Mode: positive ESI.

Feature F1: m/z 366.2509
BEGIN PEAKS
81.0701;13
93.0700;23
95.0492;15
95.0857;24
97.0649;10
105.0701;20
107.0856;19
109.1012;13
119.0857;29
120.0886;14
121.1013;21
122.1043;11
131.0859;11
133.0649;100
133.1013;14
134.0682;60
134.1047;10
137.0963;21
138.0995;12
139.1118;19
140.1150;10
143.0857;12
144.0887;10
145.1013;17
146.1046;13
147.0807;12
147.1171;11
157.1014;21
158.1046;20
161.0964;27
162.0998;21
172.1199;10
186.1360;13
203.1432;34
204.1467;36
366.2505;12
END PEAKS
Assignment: Tentative composition C25H33O2+. What was isolated is the M+1 isotope of that ion. Estimated probability 0.56. It comes off at 6.6 min.

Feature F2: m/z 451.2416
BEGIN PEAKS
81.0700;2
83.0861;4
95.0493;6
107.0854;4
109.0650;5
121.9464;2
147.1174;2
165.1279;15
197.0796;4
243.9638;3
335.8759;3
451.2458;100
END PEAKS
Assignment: Small ions: 165.1279 C11H17O+, 109.0650 C7H9O+, 107.0854 C8H11+, 95.0493 C6H7O+, 83.0861 C6H11+. It comes off at 6.6 min.

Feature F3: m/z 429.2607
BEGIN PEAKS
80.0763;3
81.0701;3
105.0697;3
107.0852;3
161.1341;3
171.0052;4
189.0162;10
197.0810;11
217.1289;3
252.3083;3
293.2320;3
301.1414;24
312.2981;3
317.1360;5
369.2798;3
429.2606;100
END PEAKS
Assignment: Tentative composition C24H38NaO5+. Estimated probability 0.70. It comes off at 6.6 min.

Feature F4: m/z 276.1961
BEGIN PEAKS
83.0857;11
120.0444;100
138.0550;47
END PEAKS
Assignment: Fragment formulas: 138.0550 C7H8NO2+, 120.0444 C7H6NO+. Tentatively Menthyl anthranilate, CC1CCC(C(C)C)C(OC(=O)c2ccccc2N)C1 (C17H25NO2, [M+H]+). Likely class: Prenol lipids. Estimated probability 0.69. It comes off at 6.7 min.
Possible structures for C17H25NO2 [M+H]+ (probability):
0.69 Menthyl anthranilate, CC1CCC(C(C)C)C(OC(=O)c2ccccc2N)C1
0.15 Citronellyl anthranilate, CC(C)=CCCC(C)CCOC(=O)c1ccccc1N
0.16 none of these

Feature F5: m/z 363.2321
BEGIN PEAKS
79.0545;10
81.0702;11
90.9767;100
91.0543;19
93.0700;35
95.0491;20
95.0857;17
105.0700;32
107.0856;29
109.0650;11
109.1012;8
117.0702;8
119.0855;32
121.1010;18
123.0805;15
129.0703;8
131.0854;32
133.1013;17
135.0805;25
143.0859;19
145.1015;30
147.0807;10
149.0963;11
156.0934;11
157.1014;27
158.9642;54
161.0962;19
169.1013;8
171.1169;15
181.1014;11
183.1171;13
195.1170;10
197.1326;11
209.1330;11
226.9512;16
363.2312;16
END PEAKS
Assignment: Tentative composition C25H31O2+. Another ion of the same compound would help confirm this. Estimated probability 0.52. It comes off at 6.7 min.

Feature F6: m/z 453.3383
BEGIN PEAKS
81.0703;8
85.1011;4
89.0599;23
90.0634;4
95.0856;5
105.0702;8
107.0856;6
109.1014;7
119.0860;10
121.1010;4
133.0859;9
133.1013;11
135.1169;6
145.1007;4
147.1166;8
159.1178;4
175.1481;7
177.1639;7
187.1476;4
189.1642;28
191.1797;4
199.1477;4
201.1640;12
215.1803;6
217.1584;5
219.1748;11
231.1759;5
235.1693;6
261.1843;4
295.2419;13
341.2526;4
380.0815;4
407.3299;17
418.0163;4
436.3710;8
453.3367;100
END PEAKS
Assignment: Assigned ions: 407.3299 C29H43O+, 295.2419 C22H31+, 219.1748 C15H23O+, 201.1640 C15H21+, 189.1642 C14H21+, 133.1013 C10H13+. Tentative composition C30H45O3+. Estimated probability 0.64. It comes off at 6.9 min.

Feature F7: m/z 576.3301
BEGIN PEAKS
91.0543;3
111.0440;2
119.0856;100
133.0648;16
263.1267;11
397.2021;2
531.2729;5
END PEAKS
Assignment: Ranked ion formulas (unconfirmed): C31H50N3O3S2+ (88% of fragment height). Small ions: 119.0856 C9H11+. It comes off at 7.2 min.

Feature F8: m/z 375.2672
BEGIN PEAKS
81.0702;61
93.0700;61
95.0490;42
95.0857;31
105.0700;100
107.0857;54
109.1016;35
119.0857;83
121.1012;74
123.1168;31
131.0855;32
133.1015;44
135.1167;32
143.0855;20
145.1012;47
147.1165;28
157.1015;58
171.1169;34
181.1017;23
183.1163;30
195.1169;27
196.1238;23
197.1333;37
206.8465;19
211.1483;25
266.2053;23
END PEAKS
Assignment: Peaks explained: 119.0857 C9H11+, 105.0700 C8H9+. Tentative composition C27H35O+. Estimated probability 0.74. It comes off at 7.2 min.
Possible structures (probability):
0.13 3-hydroxy-10'-apo-alpha-carotenal, CC(C=CC=O)=CC=CC=C(C)C=CC=C(C)C=CC1C(C)=CC(O)CC1(C)C as [M+H-H2O]+
0.09 CC(C=CC=O)=CC=CC=C(C)C=CC=C(C)C=CC1C(C)=CC=CC1(C)C as [M+H]+ (in silico)
0.78 none of these

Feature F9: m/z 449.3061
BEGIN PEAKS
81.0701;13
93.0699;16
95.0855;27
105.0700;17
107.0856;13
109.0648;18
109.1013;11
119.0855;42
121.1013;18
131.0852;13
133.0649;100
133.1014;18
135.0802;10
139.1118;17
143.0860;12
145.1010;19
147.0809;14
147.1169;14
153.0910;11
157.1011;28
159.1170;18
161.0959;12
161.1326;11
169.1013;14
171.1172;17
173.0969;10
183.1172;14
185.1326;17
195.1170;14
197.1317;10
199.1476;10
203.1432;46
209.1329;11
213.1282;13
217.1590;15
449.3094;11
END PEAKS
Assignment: Ranked ion formulas (unconfirmed): C30H41O3+ (100% of fragment height). If C30H41O3+: fragments: 203.1432 C14H19O+, 157.1011 C12H13+, 133.0649 C9H9O+, 119.0855 C9H11+. It comes off at 7.2 min.

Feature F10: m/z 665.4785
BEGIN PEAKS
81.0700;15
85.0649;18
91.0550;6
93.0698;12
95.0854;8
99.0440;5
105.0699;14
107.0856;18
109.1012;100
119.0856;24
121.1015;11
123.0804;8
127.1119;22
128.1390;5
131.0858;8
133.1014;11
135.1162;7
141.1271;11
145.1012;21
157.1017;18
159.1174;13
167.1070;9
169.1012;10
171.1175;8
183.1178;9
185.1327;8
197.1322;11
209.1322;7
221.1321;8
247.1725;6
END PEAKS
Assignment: Fragments: 127.1119 C8H15O+, 119.0856 C9H11+, 109.1012 C8H13+. Tentatively CC(=O)OC1CC(C)(C)C(=CCC(C)CC=CC(C)C=CC=CC(C)C=CC=C(C)C(=O)CC23OC2(C)CC(O)CC3(C)C)C(C)(O)C1 or a related isomer (C42H64O6, [M+H]+). Likely class: Prenol lipids. Estimated probability 0.52. It comes off at 7.5 min.
Possible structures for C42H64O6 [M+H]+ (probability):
0.52 CC(=O)OC1CC(C)(C)C(=CCC(C)CC=CC(C)C=CC=CC(C)C=CC=C(C)C(=O)CC23OC2(C)CC(O)CC3(C)C)C(C)(O)C1
0.48 none of these

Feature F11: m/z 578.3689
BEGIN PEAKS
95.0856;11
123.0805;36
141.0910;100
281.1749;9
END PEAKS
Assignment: Tentative composition C32H52NO8+. Estimated probability 0.53. It comes off at 7.5 min.

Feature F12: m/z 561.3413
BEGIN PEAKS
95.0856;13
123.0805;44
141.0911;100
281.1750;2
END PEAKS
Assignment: Ranked ion formulas (unconfirmed): C32H49O8+ (90% of fragment height). Small ions: 141.0911 C8H13O2+, 123.0805 C8H11O+, 95.0856 C7H11+. It comes off at 7.5 min.

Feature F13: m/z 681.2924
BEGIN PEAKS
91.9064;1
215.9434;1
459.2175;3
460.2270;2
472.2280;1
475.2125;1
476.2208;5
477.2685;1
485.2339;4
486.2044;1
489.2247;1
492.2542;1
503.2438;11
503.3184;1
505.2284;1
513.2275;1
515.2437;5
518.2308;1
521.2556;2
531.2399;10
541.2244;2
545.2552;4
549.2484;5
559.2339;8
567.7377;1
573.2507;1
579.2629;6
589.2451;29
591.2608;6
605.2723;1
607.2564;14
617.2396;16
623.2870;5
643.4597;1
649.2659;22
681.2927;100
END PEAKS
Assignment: Main product ions: 649.2659 C37H37N4O7+, 589.2451 C35H33N4O5+. C38H41N4O8+; most likely C38H40N4O8 as [M+H]+. No structure assigned. Likely class: Tetrapyrroles and derivatives. Estimated probability 0.75. It comes off at 7.5 min.

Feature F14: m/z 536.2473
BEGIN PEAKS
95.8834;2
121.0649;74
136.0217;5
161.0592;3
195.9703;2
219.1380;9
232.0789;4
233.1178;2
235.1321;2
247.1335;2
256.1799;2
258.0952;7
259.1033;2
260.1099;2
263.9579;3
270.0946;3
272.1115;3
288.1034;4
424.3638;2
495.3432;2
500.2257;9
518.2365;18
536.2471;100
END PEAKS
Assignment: Precursor loses H2O to 518.2365, 2 H2O to 500.2257. Small ions: 121.0649 C8H9O+. It comes off at 7.6 min.

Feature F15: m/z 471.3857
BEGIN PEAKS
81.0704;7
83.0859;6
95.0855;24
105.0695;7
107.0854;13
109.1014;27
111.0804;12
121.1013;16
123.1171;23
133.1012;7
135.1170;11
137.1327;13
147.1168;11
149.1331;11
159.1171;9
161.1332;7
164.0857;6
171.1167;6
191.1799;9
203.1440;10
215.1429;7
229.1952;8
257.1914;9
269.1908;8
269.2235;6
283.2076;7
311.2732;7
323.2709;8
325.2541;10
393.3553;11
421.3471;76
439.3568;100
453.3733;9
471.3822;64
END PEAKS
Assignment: Small ions: 123.1171 C9H15+, 121.1013 C9H13+, 109.1014 C8H13+, 107.0854 C8H11+, 95.0855 C7H11+. It comes off at 7.7 min.

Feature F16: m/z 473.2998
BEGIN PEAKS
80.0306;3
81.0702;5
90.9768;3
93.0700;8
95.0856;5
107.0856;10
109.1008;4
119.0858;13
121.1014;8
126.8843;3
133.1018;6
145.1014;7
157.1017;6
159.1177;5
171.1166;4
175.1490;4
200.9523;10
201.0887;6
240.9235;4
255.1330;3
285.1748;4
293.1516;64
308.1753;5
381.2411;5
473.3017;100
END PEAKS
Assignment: Small ions: 145.1014 C11H13+, 121.1014 C9H13+, 119.0858 C9H11+, 107.0856 C8H11+, 93.0700 C7H9+. It comes off at 7.8 min.

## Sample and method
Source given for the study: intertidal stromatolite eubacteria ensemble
Acquired on: Q Exactive
Preparation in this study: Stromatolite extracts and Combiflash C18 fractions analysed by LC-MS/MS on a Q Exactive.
Setting: intertidal pool
Title: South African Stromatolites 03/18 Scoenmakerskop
